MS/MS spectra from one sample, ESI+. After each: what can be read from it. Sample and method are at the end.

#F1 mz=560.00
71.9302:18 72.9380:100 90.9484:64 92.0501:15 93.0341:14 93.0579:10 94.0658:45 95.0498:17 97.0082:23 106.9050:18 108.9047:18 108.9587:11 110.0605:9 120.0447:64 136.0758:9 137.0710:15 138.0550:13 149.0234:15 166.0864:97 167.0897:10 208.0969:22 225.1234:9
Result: Reads as inorganic or metal-containing ion. This scan alone may not settle the call. Retention time: 13.7 min.

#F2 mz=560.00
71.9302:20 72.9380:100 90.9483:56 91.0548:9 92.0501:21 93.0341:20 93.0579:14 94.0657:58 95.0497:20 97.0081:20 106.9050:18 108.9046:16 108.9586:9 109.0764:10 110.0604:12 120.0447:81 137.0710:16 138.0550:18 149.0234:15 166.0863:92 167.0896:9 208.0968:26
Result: Reads as inorganic or metal-containing ion. This scan alone may not settle the call. Retention time: 13.7 min.

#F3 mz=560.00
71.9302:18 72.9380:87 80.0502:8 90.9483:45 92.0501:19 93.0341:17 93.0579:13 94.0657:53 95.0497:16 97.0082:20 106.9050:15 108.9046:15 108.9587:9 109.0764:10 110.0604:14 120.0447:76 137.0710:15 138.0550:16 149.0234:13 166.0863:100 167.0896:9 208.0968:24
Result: Reads as inorganic or metal-containing ion. This scan alone may not settle the call. Retention time: 13.7 min.

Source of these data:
Instrument: Q Exactive
This injection: run type: standard
Study: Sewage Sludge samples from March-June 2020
